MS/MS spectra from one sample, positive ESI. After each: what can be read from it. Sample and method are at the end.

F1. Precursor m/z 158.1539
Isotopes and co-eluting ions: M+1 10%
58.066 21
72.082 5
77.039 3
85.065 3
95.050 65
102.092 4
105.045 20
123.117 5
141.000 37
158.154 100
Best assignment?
Tentative composition C9H20NO+. This spectrum alone may not be enough to confirm it. Observed at 8.7 min. CE 35.

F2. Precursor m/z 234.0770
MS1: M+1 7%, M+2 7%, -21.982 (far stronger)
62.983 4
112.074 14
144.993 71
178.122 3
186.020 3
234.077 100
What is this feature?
Tentatively C[N+](C)(CCO)CCCS(=O)(=O)[O-] (C7H17NO4S, [M+Na]+). Class: Organic sulfonic acids and derivatives. Observed at 8.4 min. CE 35.
Peak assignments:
  112.074 = C4H11NNaO+
  144.993 = C3H6NaO3S+ (loss of C4H11NO)
  234.077 = C7H17NNaO4S+ precursor
Candidates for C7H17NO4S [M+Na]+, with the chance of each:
  C[N+](C)(CCO)CCCS(=O)(=O)[O-]: 0.54
  something else: 0.46

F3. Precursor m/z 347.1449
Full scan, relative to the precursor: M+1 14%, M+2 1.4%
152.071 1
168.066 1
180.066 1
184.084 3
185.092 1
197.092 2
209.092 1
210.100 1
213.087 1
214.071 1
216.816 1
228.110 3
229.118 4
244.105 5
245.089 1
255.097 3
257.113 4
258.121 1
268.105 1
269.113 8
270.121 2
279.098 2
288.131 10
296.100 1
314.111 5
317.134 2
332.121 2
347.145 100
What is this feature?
Likely formula C14H22N2O8 ([M+H]+, ion C14H23N2O8+). Class: Carboxylic acids and derivatives. Observed at 8.4 min. CE 35.
Peak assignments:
  152.071 = C8H10NO2+
  168.066 = C8H10NO3+
  180.066 = C9H10NO3+
  184.084 = C8H12N2O3+•
  185.092 = C8H13N2O3+
  197.092 = C9H13N2O3+
  209.092 = C10H13N2O3+
  213.087 = C9H13N2O4+
  214.071 = C9H12NO5+
  228.110 = C10H16N2O4+•
  229.118 = C10H17N2O4+
  244.105 = C10H16N2O5+•
  245.089 = C10H15NO6+•
  255.097 = C11H15N2O5+ (loss of C3H8O3)
  257.113 = C11H17N2O5+ (loss of C3H6O3)
  258.121 = C11H18N2O5+•
  269.113 = C12H17N2O5+ (loss of C2H6O3)
  270.121 = C12H18N2O5+•
  279.098 = C13H15N2O5+ (loss of CH8O3)
  296.100 = C13H16N2O6+•
  347.145 = C14H23N2O8+ precursor
Candidates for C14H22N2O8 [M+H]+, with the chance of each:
  Porphyra-334, COC1=C(NC(C(=O)O)C(C)O)CC(O)(CO)CC1=NCC(=O)O: 0.12
  something else: 0.88

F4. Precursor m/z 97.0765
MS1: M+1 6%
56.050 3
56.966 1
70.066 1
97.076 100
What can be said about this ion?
Tentative composition C5H9N2+. Observed at 8.5 min. CE 35.
Peak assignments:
  56.050 = C3H6N+ (loss of C2H3N)
  70.066 = C4H8N+ (loss of HCN)
  97.076 = C5H9N2+ precursor

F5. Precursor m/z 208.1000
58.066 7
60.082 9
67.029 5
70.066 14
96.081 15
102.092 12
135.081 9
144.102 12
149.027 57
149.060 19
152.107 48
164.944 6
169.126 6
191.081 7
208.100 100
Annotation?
Tentative composition C8H18NO3S+. The spectrum may be mixed. Observed at 8.4 min. CE 35.
Peak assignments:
  58.066 = C3H8N+
  60.082 = C3H10N+
  70.066 = C4H8N+
  96.081 = C6H10N+
  102.092 = C5H12NO+
  144.102 = C7H14NO2+ (loss of CH4OS)
  149.027 = C5H9O3S+ (loss of C3H9N)
  208.100 = C8H18NO3S+ precursor

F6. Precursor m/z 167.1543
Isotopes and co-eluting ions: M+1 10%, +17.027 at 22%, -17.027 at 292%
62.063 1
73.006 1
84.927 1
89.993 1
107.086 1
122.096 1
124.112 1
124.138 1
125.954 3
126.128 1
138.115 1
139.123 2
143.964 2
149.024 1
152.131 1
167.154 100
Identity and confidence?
Composition C10H19N2+; not identified further. Observed at 8.6 min. CE 35.

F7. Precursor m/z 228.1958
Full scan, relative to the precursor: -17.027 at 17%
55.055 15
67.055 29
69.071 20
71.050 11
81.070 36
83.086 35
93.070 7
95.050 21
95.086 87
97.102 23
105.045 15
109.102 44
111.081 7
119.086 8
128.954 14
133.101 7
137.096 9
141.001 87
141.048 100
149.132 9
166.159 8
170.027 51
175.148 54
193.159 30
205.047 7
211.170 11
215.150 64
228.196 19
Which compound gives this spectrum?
Composition C13H26NO2+; not identified further. Observed at 8.6 min. CE 35.
Peak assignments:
  55.055 = C4H7+
  67.055 = C5H7+
  69.071 = C5H9+
  71.050 = C4H7O+
  81.070 = C6H9+
  83.086 = C6H11+
  93.070 = C7H9+
  95.050 = C6H7O+
  95.086 = C7H11+
  97.102 = C7H13+
  109.102 = C8H13+
  111.081 = C7H11O+
  119.086 = C9H11+
  133.101 = C10H13+ (loss of C3H13NO2)
  149.132 = C11H17+ (loss of C2H9NO2)
  166.159 = C11H20N+ (loss of C2H6O2)
  175.148 = C13H19+ (loss of 2 H2O + NH3)
  193.159 = C13H21O+ (loss of H2O + NH3)
  211.170 = C13H23O2+ (loss of NH3)
  228.196 = C13H26NO2+ precursor

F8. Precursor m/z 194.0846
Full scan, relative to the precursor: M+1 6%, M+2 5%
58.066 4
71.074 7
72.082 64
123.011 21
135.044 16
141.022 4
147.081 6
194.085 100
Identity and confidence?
Tentative composition C7H16NO3S+. Observed at 8.4 min. CE 35.
Peak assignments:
  58.066 = C3H8N+
  72.082 = C4H10N+
  123.011 = C3H7O3S+ (loss of C4H9N)
  194.085 = C7H16NO3S+ precursor

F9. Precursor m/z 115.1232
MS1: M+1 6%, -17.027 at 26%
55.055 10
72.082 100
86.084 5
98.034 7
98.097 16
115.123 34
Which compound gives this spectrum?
Likely formula C6H14N2 ([M+H]+, ion C6H15N2+). Observed at 8.6 min. CE 35.
Peak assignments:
  55.055 = C4H7+ (loss of C2H8N2)
  72.082 = C4H10N+ (loss of C2H5N)
  98.097 = C6H12N+ (loss of NH3)
  115.123 = C6H15N2+ precursor
Candidates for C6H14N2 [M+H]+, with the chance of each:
  2,4,5-trimethylimidazolidine, CC1NC(C)C(C)N1: 0.05
  2-methyl-1,3-diazepane, CC1NCCCCN1: 0.04
  N'-ethenylbutane-1,4-diamine, C=CNCCCCN: 0.04
  2-(aziridin-1-yl)-2-methylpropan-1-amine, CC(C)(CN)N1CC1: 0.03
  something else: 0.84

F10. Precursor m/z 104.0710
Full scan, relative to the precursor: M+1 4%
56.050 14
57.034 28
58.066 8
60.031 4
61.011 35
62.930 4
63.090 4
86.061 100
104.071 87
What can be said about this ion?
Tentatively 3-aminoisobutanoic acid, CC(CN)C(=O)O (C4H9NO2, [M+H]+). Observed at 8.3 min. CE 35.
Peak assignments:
  56.050 = C3H6N+ (loss of CH4O2)
  57.034 = C3H5O+ (loss of CH5NO)
  58.066 = C3H8N+ (loss of CH2O2)
  86.061 = C4H8NO+ (loss of H2O)
  104.071 = C4H10NO2+ precursor
Candidates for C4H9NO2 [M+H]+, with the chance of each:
  3-aminoisobutanoic acid, CC(CN)C(=O)O: 0.60
  something else: 0.40

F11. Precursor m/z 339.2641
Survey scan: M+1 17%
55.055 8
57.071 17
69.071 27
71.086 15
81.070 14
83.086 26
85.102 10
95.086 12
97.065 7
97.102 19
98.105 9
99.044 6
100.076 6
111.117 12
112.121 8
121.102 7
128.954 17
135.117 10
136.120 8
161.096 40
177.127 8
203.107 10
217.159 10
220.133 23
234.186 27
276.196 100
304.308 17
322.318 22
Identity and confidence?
Formula candidates: C19H35N2O3+ 0.68. The first would be C19H34N2O3 as [M+H]+. Under C19H35N2O3+: fragment formulas: 276.196 C17H26NO2+, 234.186 C15H24NO+, 177.127 C12H17O+, 161.096 C11H13O+, 135.117 C10H15+, 121.102 C9H13+, 111.117 C8H15+, 100.076 C5H10NO+, 99.044 C5H7O2+, 97.102 C7H13+, 97.065 C6H9O+, 95.086 C7H11+, 85.102 C6H13+, 83.086 C6H11+, 81.070 C6H9+, 71.086 C5H11+, 69.071 C5H9+, 57.071 C4H9+, 55.055 C4H7+. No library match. Observed at 8.3 min. CE 35.

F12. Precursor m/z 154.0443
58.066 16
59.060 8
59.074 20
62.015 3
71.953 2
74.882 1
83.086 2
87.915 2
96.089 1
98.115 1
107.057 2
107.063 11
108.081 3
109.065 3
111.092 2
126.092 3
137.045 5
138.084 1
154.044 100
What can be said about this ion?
Small ions: 109.065 C7H9O+. Formula: undetermined. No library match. Observed at 8.3 min. CE 35.

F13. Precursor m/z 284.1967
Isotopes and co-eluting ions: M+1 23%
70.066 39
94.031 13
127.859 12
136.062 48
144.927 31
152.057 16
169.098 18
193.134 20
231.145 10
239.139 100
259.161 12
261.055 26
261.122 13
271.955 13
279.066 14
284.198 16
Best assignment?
Tentative composition C14H26N3O3+. A better scan would help confirm this. Observed at 8.5 min. CE 35.

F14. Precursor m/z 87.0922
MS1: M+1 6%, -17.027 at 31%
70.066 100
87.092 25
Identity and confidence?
Likely formula C4H10N2 ([M+H]+, ion C4H11N2+). Observed at 8.6 min. CE 35.
Peak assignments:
  70.066 = C4H8N+ (loss of NH3)
  87.092 = C4H11N2+ precursor

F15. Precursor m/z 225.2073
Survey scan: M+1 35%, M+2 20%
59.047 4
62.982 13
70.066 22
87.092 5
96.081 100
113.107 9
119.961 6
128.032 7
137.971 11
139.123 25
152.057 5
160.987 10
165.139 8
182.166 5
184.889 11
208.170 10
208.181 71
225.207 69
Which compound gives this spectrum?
Losses from the precursor: NH3 to 208.181. Small ions: 165.139 C10H17N2+, 139.123 C8H15N2+, 113.107 C6H13N2+, 96.081 C6H10N+, 87.092 C4H11N2+. Formula: undetermined. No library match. Observed at 8.7 min. CE 35.

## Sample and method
Acquired on: Q Exactive
Run details: method: HILIC positive mode DDA; material: marine particulate matter on filter; dose: 90 nM; treatment: 13C7,15N-labelled homarine; time: 24 hours; setting: Puget Sound seawater, 8 m depth, summer; latitude and longitude as deposited: 48.15 N, 123.01 W
Project: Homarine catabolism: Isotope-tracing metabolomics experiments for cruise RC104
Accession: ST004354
